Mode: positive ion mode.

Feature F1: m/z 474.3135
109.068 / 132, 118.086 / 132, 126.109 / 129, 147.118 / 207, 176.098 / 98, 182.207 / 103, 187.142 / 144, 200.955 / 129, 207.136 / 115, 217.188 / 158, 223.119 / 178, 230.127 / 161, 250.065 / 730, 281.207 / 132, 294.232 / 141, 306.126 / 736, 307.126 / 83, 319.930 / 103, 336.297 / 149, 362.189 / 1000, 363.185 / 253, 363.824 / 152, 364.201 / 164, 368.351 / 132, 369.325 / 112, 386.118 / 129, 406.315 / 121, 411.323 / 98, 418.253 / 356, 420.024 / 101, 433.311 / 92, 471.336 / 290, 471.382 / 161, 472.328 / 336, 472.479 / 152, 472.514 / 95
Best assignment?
Mass differences fit C4H8 to 418.253. Small ions: 147.118 C11H15+, 118.086 C5H12NO2+. Eluted at 9.1 min.

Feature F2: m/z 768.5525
83.086 / 166 "C6H11+", 95.092 / 181, 97.026 / 146, 119.086 / 131 "C9H11+", 123.120 / 142, 129.055 / 155 "C6H9O3+", 132.089 / 135, 133.103 / 391, 138.052 / 264, 144.067 / 174 "C6H10NO3+", 146.981 / 146, 149.130 / 140, 153.050 / 140, 184.075 / 1000, 185.083 / 215, 204.085 / 232, 313.275 / 277 "C19H37O3+", 327.901 / 135, 330.303 / 142 "C19H40NO3+", 339.285 / 131, 341.302 / 400 "C21H41O3+", 342.306 / 133, 362.273 / 138, 405.305 / 140, 496.467 / 131, 545.371 / 131, 601.521 / 239 "C39H69O4+", 623.501 / 776, 624.501 / 660, 625.506 / 391, 626.533 / 267, 627.529 / 798, 628.537 / 166, 629.534 / 138, 723.500 / 187 "C41H72O8P+", 768.548 / 135 "C43H79NO8P+ precursor"
Identity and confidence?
Ion formula probably C43H79NO8P+. Likely class: Glycerophospholipids. Eluted at 9.2 min.

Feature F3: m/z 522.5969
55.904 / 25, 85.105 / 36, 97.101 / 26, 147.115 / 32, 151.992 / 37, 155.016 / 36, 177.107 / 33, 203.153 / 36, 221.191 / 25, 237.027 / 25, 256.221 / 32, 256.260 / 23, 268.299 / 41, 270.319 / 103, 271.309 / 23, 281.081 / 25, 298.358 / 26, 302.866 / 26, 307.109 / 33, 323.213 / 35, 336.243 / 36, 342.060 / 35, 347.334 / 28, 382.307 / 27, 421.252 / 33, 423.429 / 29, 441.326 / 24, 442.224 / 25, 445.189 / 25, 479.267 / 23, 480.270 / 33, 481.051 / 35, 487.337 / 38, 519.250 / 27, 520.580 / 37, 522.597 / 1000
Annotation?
Ion formula probably C36H76N+. Eluted at 9.3 min.

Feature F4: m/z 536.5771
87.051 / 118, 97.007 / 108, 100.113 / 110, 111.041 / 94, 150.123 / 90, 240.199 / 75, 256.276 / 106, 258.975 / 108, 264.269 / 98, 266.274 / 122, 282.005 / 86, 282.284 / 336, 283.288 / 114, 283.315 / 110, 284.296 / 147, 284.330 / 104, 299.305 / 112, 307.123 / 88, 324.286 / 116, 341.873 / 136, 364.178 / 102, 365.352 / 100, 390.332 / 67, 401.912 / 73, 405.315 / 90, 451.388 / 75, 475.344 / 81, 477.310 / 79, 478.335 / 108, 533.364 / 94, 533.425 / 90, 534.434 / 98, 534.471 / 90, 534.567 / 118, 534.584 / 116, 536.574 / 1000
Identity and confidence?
Small ions: 150.123 C5H16N3O2+, 100.113 C6H14N+. Eluted at 9.5 min.

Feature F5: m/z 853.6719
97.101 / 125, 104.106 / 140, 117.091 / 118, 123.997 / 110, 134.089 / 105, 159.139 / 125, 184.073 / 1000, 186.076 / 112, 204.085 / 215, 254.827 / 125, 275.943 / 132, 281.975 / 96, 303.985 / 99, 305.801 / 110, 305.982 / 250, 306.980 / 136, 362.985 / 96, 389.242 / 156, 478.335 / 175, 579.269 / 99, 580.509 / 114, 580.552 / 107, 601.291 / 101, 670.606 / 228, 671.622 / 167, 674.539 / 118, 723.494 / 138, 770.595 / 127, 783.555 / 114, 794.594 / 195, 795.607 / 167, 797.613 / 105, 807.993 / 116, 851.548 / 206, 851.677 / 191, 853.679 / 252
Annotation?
Mass differences fit C4H8 to 797.613, C3H9N to 794.594. Small ions: 159.139 C9H19O2+, 104.106 C5H14NO+, 97.101 C7H13+. Eluted at 9.5 min.

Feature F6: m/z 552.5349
86.059 / 78 "C4H8NO+", 87.043 / 95 "C4H7O2+", 96.085 / 103, 109.103 / 88, 136.111 / 86, 172.044 / 110, 177.113 / 62, 185.154 / 64 "C11H21O2+", 186.097 / 60, 212.208 / 67, 213.245 / 63, 229.239 / 74, 239.752 / 85, 247.236 / 86, 250.256 / 97, 252.269 / 63 "C17H34N+", 260.862 / 78, 264.268 / 1000 "C18H34N+", 265.274 / 185, 278.294 / 73, 280.308 / 92, 282.271 / 154, 297.298 / 77, 333.203 / 75, 356.199 / 70, 411.383 / 222 "C26H51O3+", 412.380 / 74 "C25H50NO3+", 438.054 / 75, 509.390 / 82, 509.538 / 70, 511.342 / 70, 534.516 / 103, 535.518 / 60, 549.249 / 86, 550.628 / 199, 550.704 / 73
Annotation?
Ion C35H70NO3+, likely [M+H]+ of C35H69NO3; structure open. Eluted at 9.5 min.

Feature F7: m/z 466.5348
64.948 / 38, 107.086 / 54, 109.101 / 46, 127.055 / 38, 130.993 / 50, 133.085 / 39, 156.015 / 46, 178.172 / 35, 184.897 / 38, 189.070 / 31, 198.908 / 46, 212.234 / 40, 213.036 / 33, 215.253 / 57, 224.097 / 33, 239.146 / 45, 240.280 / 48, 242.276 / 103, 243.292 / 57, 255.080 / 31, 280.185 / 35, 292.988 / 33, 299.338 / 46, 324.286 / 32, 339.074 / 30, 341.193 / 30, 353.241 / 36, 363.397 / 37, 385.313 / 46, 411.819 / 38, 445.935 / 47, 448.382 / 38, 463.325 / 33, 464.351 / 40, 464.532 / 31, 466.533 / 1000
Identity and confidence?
Ion formula probably C32H68N+. A better scan would help confirm this. Eluted at 9.5 min.

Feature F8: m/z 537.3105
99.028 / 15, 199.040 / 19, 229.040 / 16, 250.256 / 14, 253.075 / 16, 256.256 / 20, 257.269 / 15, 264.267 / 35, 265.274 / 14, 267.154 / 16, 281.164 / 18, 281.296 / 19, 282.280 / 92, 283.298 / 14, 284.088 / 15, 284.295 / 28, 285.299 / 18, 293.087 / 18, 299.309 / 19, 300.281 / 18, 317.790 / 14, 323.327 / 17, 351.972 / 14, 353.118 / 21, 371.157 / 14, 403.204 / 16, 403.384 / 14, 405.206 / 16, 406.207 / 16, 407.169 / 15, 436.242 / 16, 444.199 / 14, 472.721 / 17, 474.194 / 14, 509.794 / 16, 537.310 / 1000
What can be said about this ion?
Ion formula probably C31H47NaO4P+. Another ion of the same compound would help confirm this. Eluted at 9.6 min.

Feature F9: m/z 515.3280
95.086 / 111 "C7H11+", 107.088 / 117, 125.133 / 73 "C9H17+", 147.122 / 81, 177.110 / 79, 182.897 / 70, 197.033 / 177, 198.060 / 101, 215.049 / 81, 231.124 / 90, 239.121 / 90, 247.043 / 76, 254.097 / 95, 259.099 / 71, 283.265 / 90, 288.116 / 90, 291.078 / 485 "C15H16O4P+", 292.075 / 73, 346.945 / 101, 347.141 / 637 "C19H24O4P+", 348.146 / 194, 356.301 / 115, 385.204 / 66, 403.108 / 88, 403.203 / 1000 "C23H32O4P+", 403.268 / 76, 404.207 / 441, 405.204 / 81, 447.746 / 77, 459.268 / 286 "C27H40O4P+", 461.275 / 142, 472.008 / 81, 479.048 / 71, 496.919 / 90, 513.544 / 92, 515.325 / 136 "C31H48O4P+ precursor"
Annotation?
Ion C31H48O4P+, likely [M+H]+ of C31H47O4P; structure open. Eluted at 9.6 min.
Chance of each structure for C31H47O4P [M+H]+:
CC(=O)CP(=O)(Oc1ccc(C(C)(C)C)cc1C(C)(C)C)Oc1ccc(C(C)(C)C)cc1C(C)(C)C (in silico), p=6%
CC(C)(C)c1cc2c(c(C(C)(C)C)c1)OP(=O)(O)Oc1c(cc(C(C)(C)C)cc1C(C)(C)C)CCC2, p=6%
none of these, p=88%

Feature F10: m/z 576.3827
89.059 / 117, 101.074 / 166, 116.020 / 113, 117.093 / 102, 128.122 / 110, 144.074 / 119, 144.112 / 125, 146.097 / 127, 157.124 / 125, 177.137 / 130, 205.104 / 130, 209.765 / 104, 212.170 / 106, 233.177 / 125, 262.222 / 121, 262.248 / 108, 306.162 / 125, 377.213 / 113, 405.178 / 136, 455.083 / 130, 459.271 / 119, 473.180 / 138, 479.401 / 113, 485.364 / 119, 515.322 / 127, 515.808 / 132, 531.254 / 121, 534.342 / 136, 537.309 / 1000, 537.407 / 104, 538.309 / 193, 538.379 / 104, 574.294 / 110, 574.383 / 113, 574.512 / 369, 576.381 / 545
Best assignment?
Small ions: 146.097 C10H12N+, 144.112 C6H14N3O+, 89.059 C4H9O2+. Eluted at 9.6 min.

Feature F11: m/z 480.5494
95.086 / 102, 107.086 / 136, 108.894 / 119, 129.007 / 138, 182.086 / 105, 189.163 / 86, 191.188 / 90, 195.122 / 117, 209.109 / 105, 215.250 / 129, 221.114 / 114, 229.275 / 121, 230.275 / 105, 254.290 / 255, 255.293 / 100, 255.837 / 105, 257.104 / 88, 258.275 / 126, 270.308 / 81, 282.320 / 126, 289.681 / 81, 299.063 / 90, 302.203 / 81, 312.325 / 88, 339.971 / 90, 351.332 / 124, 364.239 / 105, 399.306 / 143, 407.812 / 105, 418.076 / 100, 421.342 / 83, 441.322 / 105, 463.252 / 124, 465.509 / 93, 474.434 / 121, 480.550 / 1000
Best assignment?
Ion formula probably C33H70N+. A better scan would help confirm this. Much of the strong signal is not assigned to this ion. Eluted at 9.6 min.

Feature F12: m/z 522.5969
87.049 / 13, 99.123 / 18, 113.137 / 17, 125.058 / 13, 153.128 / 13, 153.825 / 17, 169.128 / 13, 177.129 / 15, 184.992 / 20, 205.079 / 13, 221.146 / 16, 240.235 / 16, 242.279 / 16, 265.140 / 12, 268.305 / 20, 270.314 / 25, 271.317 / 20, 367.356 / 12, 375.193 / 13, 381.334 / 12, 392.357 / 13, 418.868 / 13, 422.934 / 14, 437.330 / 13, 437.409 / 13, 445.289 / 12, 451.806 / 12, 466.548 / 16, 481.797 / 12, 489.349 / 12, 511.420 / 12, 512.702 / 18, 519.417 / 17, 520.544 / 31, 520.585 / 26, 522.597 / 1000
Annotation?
Ion formula probably C36H76N+. Eluted at 9.7 min.

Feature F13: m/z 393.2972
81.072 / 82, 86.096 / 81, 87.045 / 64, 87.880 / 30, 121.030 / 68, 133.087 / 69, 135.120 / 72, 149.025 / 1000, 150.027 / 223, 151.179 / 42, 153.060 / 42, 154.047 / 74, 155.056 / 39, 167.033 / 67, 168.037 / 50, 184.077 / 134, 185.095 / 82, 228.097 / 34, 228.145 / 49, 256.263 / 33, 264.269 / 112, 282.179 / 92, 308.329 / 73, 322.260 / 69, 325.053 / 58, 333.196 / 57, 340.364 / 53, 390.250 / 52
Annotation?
Ion formula probably C22H42NaO4+. A better scan would help confirm this. Much of the strong signal is not assigned to this ion. Eluted at 9.8 min.

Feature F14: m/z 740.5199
87.046 / 131, 109.107 / 133, 113.103 / 133, 120.968 / 304 "C2H2O4P+", 123.115 / 131, 125.133 / 122 "C9H17+", 135.118 / 129 "C10H15+", 141.850 / 114, 146.983 / 116, 156.985 / 116, 164.007 / 1000 "C2H8NNaO4P+", 179.180 / 125 "C13H23+", 184.075 / 627, 186.086 / 116, 193.115 / 149, 265.248 / 164 "C16H34NaO+", 265.309 / 144, 306.277 / 116, 308.298 / 170, 313.277 / 244, 314.272 / 188, 330.283 / 227, 337.276 / 149, 577.524 / 304 "C37H69O4+", 578.518 / 197, 599.503 / 967 "C37H68NaO4+", 600.510 / 302, 601.516 / 397 "C37H70NaO4+", 603.534 / 572 "C37H72NaO4+", 604.542 / 144 "C35H75NO4P+", 653.846 / 122, 666.478 / 125, 697.482 / 293 "C37H71NaO8P+", 698.479 / 136 "C36H70NNaO8P+", 727.790 / 124, 740.529 / 373 "C39H76NNaO8P+ precursor"
What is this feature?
Ion formula probably C39H76NNaO8P+. Likely class: Glycerophospholipids. Eluted at 9.8 min.

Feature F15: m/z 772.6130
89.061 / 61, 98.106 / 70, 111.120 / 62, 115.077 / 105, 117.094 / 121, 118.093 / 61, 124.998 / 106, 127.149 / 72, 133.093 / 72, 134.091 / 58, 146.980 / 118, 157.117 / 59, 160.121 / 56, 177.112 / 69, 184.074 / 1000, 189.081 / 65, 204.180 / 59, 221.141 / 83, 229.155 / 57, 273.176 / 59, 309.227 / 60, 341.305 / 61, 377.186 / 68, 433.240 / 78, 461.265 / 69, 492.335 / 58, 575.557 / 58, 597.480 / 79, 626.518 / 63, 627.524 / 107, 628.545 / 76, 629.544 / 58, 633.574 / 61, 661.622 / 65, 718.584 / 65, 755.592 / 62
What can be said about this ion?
Small ions: 127.149 C9H19+, 89.061 C4H9O2+. Eluted at 9.9 min.

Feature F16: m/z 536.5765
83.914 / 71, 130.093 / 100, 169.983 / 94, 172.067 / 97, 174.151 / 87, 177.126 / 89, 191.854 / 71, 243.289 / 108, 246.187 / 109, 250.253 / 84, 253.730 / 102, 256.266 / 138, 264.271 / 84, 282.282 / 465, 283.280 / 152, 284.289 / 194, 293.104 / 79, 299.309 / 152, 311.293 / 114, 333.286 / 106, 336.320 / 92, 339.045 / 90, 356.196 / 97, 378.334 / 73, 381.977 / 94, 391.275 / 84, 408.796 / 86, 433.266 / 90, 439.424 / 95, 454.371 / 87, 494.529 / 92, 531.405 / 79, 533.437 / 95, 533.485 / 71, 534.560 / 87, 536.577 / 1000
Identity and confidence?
Ion formula probably C36H74NO+. Eluted at 9.9 min.

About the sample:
Species named by the depositors: Homo sapiens
Mass spectrometer: maXis
Preparation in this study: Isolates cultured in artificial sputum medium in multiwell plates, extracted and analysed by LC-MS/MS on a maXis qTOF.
Material: culture
Medium: artificial sputum medium
Data set: CF Strains ASM Media
Keywords: Cystic Fibrosis, isolates, pathogen
